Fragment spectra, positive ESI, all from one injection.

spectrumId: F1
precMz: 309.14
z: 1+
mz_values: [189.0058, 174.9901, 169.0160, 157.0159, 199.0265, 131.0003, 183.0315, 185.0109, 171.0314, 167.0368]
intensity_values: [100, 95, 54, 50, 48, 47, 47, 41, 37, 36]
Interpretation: Likely nickel adduct ion: NiC13H31O2S+. RT = 6.7 min

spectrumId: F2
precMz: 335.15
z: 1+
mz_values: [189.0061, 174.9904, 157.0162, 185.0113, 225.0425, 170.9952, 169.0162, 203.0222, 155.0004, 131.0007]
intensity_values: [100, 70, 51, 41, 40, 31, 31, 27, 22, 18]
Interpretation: Likely nickel adduct ion: NiC16H27N3O+. RT = 6.9 min

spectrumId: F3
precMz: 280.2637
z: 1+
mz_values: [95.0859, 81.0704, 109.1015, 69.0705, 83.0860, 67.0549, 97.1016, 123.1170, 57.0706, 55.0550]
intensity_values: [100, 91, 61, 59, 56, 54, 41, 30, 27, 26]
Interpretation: By mass alone: 123.1170 C9H15+, 109.1015 C8H13+, 97.1016 C7H13+, 95.0859 C7H11+, 83.0860 C6H11+, 81.0704 C6H9+, 69.0705 C5H9+, 67.0549 C5H7+, 57.0706 C4H9+, 55.0550 C4H7+. RT = 6.8 min

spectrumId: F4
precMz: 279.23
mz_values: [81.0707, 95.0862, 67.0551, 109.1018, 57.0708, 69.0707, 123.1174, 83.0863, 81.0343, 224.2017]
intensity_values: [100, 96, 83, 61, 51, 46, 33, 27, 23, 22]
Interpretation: By mass alone: 83.0863 C6H11+, 69.0707 C5H9+, 67.0551 C5H7+, 57.0708 C4H9+. RT = 7.0 min

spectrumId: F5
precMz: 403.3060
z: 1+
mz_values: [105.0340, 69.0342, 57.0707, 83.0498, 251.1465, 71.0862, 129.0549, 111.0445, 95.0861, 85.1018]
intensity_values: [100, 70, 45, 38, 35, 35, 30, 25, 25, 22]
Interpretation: By mass alone: 129.0549 C6H9O3+, 111.0445 C6H7O2+, 95.0861 C7H11+, 85.1018 C6H13+, 83.0498 C5H7O+, 71.0862 C5H11+, 69.0342 C4H5O+, 57.0707 C4H9+. RT = 6.7 min

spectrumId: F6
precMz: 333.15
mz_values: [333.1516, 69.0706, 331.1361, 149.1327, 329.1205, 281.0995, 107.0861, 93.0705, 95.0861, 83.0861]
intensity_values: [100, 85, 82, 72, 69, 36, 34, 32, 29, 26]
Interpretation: Likely iron adduct ion: FeC16H27N3O+. RT = 6.9 min

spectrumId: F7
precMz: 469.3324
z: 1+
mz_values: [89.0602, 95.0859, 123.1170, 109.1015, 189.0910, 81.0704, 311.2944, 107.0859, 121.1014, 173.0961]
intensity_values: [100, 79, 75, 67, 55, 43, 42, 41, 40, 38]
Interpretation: By mass alone: 123.1170 C9H15+, 109.1015 C8H13+, 107.0859 C8H11+, 95.0859 C7H11+, 89.0602 C4H9O2+, 81.0704 C6H9+. RT = 6.8 min

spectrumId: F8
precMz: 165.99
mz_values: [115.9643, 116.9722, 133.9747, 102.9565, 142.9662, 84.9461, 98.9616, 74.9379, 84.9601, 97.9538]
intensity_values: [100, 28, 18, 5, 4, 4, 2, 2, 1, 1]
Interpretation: Reads as inorganic or metal-containing ion. RT = 6.8 min

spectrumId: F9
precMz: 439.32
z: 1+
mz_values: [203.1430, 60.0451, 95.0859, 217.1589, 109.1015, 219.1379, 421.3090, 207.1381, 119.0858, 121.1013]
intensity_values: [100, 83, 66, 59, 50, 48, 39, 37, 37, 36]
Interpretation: By mass alone: 119.0858 C9H11+, 109.1015 C8H13+, 95.0859 C7H11+, 60.0451 C2H6NO+. RT = 6.8 min

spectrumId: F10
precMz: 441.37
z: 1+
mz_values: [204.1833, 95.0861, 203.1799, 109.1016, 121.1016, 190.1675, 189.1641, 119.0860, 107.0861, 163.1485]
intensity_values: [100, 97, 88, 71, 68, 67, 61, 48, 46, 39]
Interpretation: By mass alone: 163.1485 C12H19+, 119.0860 C9H11+, 109.1016 C8H13+, 107.0861 C8H11+, 95.0861 C7H11+. RT = 7.0 min

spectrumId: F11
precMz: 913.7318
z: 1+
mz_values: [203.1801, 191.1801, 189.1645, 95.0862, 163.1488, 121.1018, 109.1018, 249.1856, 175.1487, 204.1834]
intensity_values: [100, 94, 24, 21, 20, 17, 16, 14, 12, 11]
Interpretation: By mass alone: 163.1488 C12H19+, 109.1018 C8H13+, 95.0862 C7H11+. RT = 7.0 min

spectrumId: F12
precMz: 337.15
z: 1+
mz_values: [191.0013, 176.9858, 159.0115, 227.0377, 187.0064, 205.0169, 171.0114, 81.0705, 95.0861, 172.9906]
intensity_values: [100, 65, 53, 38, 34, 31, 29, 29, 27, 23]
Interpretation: By mass alone: 95.0861 C7H11+, 81.0705 C6H9+. RT = 6.9 min

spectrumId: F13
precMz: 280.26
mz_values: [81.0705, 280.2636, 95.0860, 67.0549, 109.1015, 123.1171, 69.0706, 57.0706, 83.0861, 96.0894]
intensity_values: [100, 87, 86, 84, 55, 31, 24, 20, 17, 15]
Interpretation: By mass alone: 69.0706 C5H9+, 67.0549 C5H7+, 57.0706 C4H9+. RT = 6.9 min

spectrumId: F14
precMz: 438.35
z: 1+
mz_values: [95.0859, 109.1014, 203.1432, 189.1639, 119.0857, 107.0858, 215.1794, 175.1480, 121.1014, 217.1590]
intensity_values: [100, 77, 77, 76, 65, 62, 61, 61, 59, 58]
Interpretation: By mass alone: 119.0857 C9H11+, 109.1014 C8H13+, 107.0858 C8H11+, 95.0859 C7H11+. RT = 6.8 min

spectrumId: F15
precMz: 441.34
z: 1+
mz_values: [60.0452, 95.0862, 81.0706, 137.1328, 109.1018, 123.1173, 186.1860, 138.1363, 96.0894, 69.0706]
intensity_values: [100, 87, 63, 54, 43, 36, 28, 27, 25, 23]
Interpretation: By mass alone: 137.1328 C10H17+, 123.1173 C9H15+, 109.1018 C8H13+, 95.0862 C7H11+, 81.0706 C6H9+, 69.0706 C5H9+, 60.0452 C2H6NO+. RT = 6.9 min

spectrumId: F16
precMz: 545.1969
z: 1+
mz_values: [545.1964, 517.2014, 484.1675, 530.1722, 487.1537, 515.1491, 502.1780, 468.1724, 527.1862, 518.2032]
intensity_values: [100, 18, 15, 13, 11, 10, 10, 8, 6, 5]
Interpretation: Not annotated. RT = 6.7 min

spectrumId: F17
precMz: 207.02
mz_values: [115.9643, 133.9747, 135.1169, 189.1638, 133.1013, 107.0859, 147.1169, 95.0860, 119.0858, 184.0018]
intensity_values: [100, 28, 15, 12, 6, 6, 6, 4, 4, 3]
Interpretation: Unassigned. RT = 6.8 min

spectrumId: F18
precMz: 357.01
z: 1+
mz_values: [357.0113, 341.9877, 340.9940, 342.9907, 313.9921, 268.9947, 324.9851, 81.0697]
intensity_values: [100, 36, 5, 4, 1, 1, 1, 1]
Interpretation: Ion formula probably C16H13Cl2O5+. What was isolated is the M+2 isotope of that ion. RT = 6.9 min

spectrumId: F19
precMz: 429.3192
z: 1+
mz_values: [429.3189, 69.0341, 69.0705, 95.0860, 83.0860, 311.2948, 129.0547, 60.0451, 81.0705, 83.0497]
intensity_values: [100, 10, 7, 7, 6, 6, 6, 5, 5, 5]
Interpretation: By mass alone: 95.0860 C7H11+, 83.0860 C6H11+, 83.0497 C5H7O+, 81.0705 C6H9+, 69.0705 C5H9+, 69.0341 C4H5O+, 60.0451 C2H6NO+. RT = 6.8 min

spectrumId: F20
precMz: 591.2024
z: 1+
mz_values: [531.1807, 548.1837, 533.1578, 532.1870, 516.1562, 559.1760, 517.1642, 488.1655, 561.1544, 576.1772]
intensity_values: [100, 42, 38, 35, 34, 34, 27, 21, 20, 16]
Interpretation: Not annotated. RT = 6.8 min

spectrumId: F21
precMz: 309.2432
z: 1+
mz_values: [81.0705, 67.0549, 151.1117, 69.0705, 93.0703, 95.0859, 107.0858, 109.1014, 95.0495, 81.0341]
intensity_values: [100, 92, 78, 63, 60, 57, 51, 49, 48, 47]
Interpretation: By mass alone: 109.1014 C8H13+, 107.0858 C8H11+, 95.0859 C7H11+, 95.0495 C6H7O+, 93.0703 C7H9+, 81.0705 C6H9+, 81.0341 C5H5O+, 69.0705 C5H9+, 67.0549 C5H7+. RT = 6.9 min

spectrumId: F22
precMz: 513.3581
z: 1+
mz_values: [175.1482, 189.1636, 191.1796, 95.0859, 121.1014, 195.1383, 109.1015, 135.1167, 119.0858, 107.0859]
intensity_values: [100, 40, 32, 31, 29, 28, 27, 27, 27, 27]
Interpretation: By mass alone: 135.1167 C10H15+, 119.0858 C9H11+, 109.1015 C8H13+, 107.0859 C8H11+, 95.0859 C7H11+. RT = 6.8 min

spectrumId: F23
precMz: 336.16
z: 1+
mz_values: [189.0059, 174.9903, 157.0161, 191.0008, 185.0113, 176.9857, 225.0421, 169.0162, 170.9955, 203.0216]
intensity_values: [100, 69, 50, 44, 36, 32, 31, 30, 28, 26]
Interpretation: Reads as metal adduct ion. RT = 6.9 min

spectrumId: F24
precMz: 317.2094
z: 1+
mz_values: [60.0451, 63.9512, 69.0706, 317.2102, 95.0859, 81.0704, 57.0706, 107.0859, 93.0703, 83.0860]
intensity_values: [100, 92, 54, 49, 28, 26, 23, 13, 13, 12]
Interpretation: By mass alone: 107.0859 C8H11+, 95.0859 C7H11+, 93.0703 C7H9+, 83.0860 C6H11+, 81.0704 C6H9+, 69.0706 C5H9+, 60.0451 C2H6NO+, 57.0706 C4H9+. RT = 6.9 min

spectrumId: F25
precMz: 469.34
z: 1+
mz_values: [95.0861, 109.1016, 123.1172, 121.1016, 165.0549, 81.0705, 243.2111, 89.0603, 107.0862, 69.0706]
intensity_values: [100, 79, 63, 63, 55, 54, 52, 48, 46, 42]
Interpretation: By mass alone: 123.1172 C9H15+, 109.1016 C8H13+, 107.0862 C8H11+, 95.0861 C7H11+, 89.0603 C4H9O2+, 81.0705 C6H9+, 69.0706 C5H9+. RT = 6.9 min

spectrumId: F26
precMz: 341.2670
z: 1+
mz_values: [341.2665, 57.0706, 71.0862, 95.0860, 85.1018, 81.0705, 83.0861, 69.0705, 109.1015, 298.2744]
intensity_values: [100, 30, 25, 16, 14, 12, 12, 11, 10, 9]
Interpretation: By mass alone: 109.1015 C8H13+, 95.0860 C7H11+, 85.1018 C6H13+, 83.0861 C6H11+, 81.0705 C6H9+, 71.0862 C5H11+, 69.0705 C5H9+, 57.0706 C4H9+. RT = 6.8 min

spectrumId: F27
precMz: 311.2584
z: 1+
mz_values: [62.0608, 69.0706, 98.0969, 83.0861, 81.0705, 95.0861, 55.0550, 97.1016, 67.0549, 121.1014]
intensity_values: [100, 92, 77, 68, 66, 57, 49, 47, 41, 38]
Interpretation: By mass alone: 98.0969 C6H12N+, 97.1016 C7H13+, 95.0861 C7H11+, 83.0861 C6H11+, 81.0705 C6H9+, 69.0706 C5H9+, 67.0549 C5H7+, 62.0608 C2H8NO+, 55.0550 C4H7+. RT = 6.8 min

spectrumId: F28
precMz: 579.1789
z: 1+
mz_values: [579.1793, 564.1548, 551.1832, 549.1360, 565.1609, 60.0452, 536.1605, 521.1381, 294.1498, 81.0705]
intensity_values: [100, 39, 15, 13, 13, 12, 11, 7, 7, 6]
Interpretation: By mass alone: 81.0705 C6H9+, 60.0452 C2H6NO+. RT = 7.0 min

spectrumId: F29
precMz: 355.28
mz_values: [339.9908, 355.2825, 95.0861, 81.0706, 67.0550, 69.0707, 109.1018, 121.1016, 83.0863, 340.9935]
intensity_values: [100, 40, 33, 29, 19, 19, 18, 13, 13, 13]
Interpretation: By mass alone: 109.1018 C8H13+, 95.0861 C7H11+, 83.0863 C6H11+, 81.0706 C6H9+, 69.0707 C5H9+, 67.0550 C5H7+. RT = 6.9 min

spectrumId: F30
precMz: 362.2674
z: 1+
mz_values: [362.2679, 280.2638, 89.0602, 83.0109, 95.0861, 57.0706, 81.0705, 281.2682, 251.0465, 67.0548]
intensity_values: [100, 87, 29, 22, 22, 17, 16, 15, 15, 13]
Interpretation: By mass alone: 95.0861 C7H11+, 89.0602 C4H9O2+, 81.0705 C6H9+, 67.0548 C5H7+, 57.0706 C4H9+. RT = 6.9 min

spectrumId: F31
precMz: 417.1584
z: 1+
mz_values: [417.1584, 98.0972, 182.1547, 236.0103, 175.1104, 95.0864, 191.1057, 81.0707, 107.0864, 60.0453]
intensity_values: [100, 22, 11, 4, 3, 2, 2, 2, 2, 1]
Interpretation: By mass alone: 107.0864 C8H11+, 98.0972 C6H12N+, 95.0864 C7H11+, 81.0707 C6H9+, 60.0453 C2H6NO+. RT = 7.0 min

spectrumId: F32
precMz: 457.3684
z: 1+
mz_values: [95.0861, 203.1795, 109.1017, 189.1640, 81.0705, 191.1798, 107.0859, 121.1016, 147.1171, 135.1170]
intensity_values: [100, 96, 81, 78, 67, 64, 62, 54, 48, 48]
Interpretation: By mass alone: 147.1171 C11H15+, 135.1170 C10H15+, 109.1017 C8H13+, 107.0859 C8H11+, 95.0861 C7H11+, 81.0705 C6H9+. RT = 7.0 min

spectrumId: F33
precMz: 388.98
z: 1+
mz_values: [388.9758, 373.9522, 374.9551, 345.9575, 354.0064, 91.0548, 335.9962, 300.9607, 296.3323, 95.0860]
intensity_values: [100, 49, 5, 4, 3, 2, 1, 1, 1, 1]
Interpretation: Reads as inorganic or metal-containing ion. RT = 7.0 min

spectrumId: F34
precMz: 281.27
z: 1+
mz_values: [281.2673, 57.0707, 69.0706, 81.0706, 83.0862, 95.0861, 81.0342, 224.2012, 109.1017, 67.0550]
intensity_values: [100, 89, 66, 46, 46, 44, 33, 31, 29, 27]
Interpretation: By mass alone: 81.0706 C6H9+, 81.0342 C5H5O+, 69.0706 C5H9+, 67.0550 C5H7+, 57.0707 C4H9+. RT = 7.0 min

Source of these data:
Sample origin: Euphorbiaceae
Instrument: Q-Exactive Plus
Study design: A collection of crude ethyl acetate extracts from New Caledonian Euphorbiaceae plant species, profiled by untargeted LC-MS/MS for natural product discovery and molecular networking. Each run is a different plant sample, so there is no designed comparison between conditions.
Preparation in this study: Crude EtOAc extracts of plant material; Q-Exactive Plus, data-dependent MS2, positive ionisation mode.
Sample: extract: ethyl acetate; setting: New Caledonia; method: Q-Exactive Plus, ddMS2, positive mode; material: plant crude extract
Study: New Caledonian Euphorbiaceae part1
Tags: euphorbiaceae, new-caledonia
Accession: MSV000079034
